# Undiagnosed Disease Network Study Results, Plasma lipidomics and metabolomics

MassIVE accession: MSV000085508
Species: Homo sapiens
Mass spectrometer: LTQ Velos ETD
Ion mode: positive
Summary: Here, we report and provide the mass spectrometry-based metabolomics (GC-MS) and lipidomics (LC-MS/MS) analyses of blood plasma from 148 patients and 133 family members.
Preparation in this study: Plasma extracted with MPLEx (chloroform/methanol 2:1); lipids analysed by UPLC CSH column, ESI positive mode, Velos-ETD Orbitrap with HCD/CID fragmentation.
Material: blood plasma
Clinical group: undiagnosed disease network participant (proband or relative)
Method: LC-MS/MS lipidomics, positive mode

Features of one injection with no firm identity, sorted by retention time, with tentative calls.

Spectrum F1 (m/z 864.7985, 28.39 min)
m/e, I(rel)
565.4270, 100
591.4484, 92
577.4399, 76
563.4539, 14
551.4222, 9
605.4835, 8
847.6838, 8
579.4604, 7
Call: Ion formula C54H106NO6+; adduct and structure open. This scan alone may not settle the call. Some main peaks are unassigned, so the spectrum may be mixed.

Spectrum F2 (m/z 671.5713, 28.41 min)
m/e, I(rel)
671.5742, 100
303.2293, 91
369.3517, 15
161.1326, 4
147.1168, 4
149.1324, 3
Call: A weak lead: CE 18:2, C45H76O2, [M+Na]+. Estimated probability 0.58.
Peak formulas, by exact mass: 671.5742 C45H76NaO2+ (precursor); 369.3517 C27H45+; 303.2293 C18H32NaO2+; 161.1326 C12H17+; 147.1168 C11H15+

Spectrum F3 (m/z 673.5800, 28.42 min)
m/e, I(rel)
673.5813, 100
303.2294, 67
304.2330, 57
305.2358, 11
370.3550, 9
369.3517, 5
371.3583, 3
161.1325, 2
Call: Tentative composition C45H76NaO2+. What was isolated is the M+2 isotope of that ion.

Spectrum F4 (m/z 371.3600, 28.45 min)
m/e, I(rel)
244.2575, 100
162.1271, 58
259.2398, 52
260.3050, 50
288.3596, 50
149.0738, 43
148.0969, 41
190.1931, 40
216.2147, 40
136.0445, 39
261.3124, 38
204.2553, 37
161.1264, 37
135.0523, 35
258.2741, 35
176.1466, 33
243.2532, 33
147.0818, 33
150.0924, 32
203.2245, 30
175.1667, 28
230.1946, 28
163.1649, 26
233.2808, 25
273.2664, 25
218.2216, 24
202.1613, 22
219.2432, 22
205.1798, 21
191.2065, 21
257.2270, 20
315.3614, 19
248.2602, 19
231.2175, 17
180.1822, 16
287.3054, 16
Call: Low-mass fragments fit 162.1271 C11H16N+, 148.0969 C6H14NO3+.

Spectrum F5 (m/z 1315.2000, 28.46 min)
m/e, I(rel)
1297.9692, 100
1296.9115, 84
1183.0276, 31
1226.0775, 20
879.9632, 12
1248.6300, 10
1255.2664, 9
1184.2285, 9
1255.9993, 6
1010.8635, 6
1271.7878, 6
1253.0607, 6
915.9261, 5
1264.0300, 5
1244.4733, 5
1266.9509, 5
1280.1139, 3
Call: Tentative composition C90H156NO4+. This ion alone may not settle the call. Some main peaks are unassigned, so the spectrum may be mixed.

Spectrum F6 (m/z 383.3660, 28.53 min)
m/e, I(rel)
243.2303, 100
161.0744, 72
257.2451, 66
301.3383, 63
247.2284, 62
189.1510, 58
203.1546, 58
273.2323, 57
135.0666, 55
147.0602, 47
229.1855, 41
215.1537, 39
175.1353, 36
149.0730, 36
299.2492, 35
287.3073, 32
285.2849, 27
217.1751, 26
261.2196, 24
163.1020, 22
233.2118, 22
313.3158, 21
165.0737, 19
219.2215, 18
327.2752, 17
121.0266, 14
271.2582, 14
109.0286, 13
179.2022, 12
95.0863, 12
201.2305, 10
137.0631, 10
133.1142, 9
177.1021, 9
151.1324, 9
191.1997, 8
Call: Ion formula C28H47+; adduct and structure open. This scan alone may not settle the call. Some main peaks are unassigned, so the spectrum may be mixed.

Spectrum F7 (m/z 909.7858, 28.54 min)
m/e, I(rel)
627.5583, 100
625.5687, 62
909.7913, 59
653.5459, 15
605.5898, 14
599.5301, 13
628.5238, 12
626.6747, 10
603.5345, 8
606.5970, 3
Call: Tentative composition C57H106NaO6+.
Peak formulas, by exact mass: 909.7913 C57H106NaO6+ (precursor); 653.5459 C41H74NaO4+; 627.5583 C38H75O6+

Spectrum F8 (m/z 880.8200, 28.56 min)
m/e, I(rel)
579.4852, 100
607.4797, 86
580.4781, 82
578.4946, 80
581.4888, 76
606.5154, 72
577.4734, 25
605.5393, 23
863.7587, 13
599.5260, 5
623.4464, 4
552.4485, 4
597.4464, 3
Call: Tentative composition C55H108NO6+. What was isolated is the M+2 isotope of that ion.

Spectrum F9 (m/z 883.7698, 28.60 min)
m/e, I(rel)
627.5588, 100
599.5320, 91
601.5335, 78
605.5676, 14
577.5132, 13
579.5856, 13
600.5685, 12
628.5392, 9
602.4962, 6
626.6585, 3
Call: Tentative composition C55H104NaO6+. This scan alone may not settle the call.

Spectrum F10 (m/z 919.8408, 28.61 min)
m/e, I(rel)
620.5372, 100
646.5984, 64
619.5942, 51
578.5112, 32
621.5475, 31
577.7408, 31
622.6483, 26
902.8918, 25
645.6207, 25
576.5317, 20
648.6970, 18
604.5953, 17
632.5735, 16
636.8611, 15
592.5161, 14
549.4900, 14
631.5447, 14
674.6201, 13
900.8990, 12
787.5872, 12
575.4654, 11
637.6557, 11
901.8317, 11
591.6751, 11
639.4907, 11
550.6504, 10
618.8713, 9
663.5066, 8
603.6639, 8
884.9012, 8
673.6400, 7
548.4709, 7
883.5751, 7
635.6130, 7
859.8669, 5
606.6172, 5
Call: Tentative composition C57H111N2O6+. This ion alone may not settle the call.

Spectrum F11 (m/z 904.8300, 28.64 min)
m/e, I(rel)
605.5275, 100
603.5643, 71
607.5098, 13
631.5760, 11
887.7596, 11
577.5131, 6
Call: Tentative composition C57H110NO6+. Some main peaks are unassigned, so the spectrum may be mixed.

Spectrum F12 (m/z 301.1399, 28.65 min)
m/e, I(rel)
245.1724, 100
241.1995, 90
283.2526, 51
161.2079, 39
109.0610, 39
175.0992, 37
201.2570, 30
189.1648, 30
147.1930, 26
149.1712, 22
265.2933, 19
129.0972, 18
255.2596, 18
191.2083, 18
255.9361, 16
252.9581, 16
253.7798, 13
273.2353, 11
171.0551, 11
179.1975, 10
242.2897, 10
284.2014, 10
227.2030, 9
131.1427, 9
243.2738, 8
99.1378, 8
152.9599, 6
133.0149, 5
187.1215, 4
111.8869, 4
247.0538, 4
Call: Tentative composition C16H22NaO4+. This scan alone may not settle the call. Some main peaks are unassigned, so the spectrum may be mixed.

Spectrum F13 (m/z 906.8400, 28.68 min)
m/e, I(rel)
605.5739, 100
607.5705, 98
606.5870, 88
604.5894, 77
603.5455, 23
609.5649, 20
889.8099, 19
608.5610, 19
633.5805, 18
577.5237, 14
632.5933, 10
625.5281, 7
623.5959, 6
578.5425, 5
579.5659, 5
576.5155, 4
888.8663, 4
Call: Ion formula C57H110NO6+; adduct and structure open. What was isolated is the M+2 isotope of that ion.

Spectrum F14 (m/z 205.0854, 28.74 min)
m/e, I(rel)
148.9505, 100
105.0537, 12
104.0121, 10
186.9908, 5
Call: Ion formula C12H13O3+; adduct and structure open. This scan alone may not settle the call. Some main peaks are unassigned, so the spectrum may be mixed.

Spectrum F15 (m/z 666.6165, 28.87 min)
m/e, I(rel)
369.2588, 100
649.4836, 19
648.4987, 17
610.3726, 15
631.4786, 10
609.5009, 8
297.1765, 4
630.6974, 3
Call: Ion formula C45H80NO2+; adduct and structure open. This scan alone may not settle the call. Some main peaks are unassigned, so the spectrum may be mixed.

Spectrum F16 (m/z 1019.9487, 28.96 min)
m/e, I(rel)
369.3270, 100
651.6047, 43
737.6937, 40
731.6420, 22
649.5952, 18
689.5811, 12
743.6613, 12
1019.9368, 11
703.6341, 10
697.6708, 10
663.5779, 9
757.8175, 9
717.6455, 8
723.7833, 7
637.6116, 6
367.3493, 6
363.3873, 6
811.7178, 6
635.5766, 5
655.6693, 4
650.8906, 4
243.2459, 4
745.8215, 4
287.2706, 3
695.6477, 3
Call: Tentative composition C72H123O2+. This scan alone may not settle the call. Some main peaks are unassigned, so the spectrum may be mixed.
